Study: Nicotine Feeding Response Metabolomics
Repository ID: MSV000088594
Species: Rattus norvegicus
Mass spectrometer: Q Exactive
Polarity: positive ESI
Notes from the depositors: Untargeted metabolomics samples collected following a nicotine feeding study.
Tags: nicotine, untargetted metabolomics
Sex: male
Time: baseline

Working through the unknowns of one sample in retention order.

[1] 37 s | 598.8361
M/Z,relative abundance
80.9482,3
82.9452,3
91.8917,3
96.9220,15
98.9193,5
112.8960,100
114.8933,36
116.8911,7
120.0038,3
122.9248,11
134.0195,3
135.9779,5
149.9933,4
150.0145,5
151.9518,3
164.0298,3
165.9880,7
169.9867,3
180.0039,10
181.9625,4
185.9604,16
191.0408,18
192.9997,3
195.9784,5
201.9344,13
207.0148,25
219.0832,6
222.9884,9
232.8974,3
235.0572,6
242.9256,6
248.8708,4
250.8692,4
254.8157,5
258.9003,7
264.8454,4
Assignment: Reads as inorganic or metal-containing ion.

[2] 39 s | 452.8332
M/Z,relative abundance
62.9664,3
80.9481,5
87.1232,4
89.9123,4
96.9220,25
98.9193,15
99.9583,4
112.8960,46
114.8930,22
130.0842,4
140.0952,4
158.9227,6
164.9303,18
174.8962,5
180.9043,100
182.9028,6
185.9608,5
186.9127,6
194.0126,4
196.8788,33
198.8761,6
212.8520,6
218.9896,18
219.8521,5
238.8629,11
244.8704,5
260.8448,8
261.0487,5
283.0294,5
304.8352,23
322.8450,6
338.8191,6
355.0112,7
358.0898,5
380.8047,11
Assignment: Reads as inorganic or metal-containing ion.

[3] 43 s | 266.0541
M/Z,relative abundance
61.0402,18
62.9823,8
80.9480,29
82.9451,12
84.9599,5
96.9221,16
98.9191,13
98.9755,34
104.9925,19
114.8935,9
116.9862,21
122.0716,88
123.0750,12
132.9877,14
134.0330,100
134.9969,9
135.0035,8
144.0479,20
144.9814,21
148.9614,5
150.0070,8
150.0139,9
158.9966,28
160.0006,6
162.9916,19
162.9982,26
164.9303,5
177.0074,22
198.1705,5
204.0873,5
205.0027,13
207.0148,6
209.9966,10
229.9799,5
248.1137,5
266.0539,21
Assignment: Best ion formula, uncertain: C9H13KN3O4+. This ion alone may not settle the call.
Peaks: m/z 116.9862 C4H2KN2+ (loss of C5H11NO4) | m/z 122.0716 C6H8N3+ (loss of C3H5KO4) | m/z 150.0070 C4H5KN3O+ (loss of C5H8O3) | m/z 158.9966 C6H4KN2O+ (loss of C3H9NO3) | m/z 162.9916 C5H4KN2O2+ (loss of C4H9NO2) | m/z 177.0074 C6H6KN2O2+ (loss of C3H7NO2) | m/z 266.0539 C9H13KN3O4+ precursor

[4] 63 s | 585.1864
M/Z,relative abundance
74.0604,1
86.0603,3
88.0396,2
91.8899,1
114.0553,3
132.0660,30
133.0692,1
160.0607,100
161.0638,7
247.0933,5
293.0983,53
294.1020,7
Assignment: Possibly a dimer of the ion at 293.0983. Fragments with one fitting formula: 160.0607 C6H10NO4+, 132.0660 C5H10NO3+.

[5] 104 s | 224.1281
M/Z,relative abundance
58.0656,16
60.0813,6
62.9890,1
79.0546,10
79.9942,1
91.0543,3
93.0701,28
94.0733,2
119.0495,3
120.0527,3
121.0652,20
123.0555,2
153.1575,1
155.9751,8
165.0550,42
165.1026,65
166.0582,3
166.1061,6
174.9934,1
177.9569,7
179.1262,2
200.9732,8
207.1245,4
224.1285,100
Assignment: Composition C12H18NO3+; not identified further.
Peaks: m/z 58.0656 C3H8N+ (loss of C9H10O3) | m/z 60.0813 C3H10N+ (loss of C9H8O3) | m/z 79.0546 C6H7+ (loss of C6H11NO3) | m/z 91.0543 C7H7+ (loss of C5H11NO3) | m/z 93.0701 C7H9+ (loss of C5H9NO3) | m/z 119.0495 C8H7O+ (loss of C4H11NO2) | m/z 121.0652 C8H9O+ (loss of C4H9NO2) | m/z 165.0550 C9H9O3+ (loss of C3H9N) | m/z 224.1285 C12H18NO3+ precursor

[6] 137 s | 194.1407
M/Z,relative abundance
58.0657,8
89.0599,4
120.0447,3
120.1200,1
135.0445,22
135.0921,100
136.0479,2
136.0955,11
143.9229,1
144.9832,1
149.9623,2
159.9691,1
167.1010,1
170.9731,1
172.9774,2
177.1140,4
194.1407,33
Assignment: Best ion formula, uncertain: C9H16N5+. The call may need more than this one scan.
Peaks: m/z 58.0657 C3H8N+ (loss of C6H8N4) | m/z 135.0921 C8H11N2+ (loss of CH5N3) | m/z 194.1407 C9H16N5+ precursor

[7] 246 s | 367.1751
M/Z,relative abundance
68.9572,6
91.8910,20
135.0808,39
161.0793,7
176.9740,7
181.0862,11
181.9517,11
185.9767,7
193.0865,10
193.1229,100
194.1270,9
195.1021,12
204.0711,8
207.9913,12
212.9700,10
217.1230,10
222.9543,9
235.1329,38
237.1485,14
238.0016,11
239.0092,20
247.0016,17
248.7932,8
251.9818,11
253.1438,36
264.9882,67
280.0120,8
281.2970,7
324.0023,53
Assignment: Losses from the precursor: C5H8O4 to 235.1329. Fragments with one fitting formula: 135.0808 C9H11O+.

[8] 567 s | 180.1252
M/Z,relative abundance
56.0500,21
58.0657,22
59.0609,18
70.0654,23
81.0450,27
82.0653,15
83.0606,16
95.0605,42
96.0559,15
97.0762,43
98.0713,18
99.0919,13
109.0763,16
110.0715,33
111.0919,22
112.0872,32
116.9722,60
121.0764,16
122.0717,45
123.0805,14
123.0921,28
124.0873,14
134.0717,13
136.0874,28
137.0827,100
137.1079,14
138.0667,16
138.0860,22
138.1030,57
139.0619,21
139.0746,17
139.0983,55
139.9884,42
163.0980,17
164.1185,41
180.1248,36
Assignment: Best ion formula, uncertain: C8H14N5+.
Peaks: m/z 56.0500 C3H6N+ (loss of C5H8N4) | m/z 58.0657 C3H8N+ (loss of C5H6N4) | m/z 59.0609 C2H7N2+ (loss of C6H7N3) | m/z 70.0654 C4H8N+ (loss of C4H6N4) | m/z 81.0450 C4H5N2+ (loss of C4H9N3) | m/z 82.0653 C5H8N+ (loss of C3H6N4) | m/z 83.0606 C4H7N2+ (loss of C4H7N3) | m/z 95.0605 C5H7N2+ (loss of C3H7N3) | m/z 96.0559 C4H6N3+ (loss of C4H8N2) | m/z 97.0762 C5H9N2+ (loss of C3H5N3) | m/z 98.0713 C4H8N3+ (loss of C4H6N2) | m/z 99.0919 C5H11N2+ (loss of C3H3N3) | m/z 109.0763 C6H9N2+ (loss of C2H5N3) | m/z 110.0715 C5H8N3+ (loss of C3H6N2) | m/z 111.0919 C6H11N2+ (loss of C2H3N3) | m/z 112.0872 C5H10N3+ (loss of C3H4N2) | m/z 121.0764 C7H9N2+ (loss of CH5N3) | m/z 122.0717 C6H8N3+ (loss of C2H6N2) | m/z 123.0921 C7H11N2+ (loss of CH3N3) | m/z 124.0873 C6H10N3+ (loss of C2H4N2) | m/z 134.0717 C7H8N3+ (loss of CH6N2) | m/z 136.0874 C7H10N3+ (loss of CH4N2) | m/z 137.0827 C6H9N4+ (loss of C2H5N) | m/z 138.1030 C7H12N3+ (loss of CH2N2) | m/z 139.0983 C6H11N4+ (loss of C2H3N) | m/z 163.0980 C8H11N4+ (loss of NH3) | m/z 180.1248 C8H14N5+ precursor

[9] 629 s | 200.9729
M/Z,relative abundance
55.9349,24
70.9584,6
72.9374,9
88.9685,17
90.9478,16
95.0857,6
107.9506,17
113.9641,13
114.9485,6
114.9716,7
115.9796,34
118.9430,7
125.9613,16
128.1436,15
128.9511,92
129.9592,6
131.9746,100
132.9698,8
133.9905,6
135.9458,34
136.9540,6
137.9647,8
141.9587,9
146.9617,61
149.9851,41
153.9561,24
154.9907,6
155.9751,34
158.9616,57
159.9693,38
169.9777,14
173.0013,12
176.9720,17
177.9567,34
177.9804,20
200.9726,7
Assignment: Reads as iron adduct ion (FeC5H7NO4+).
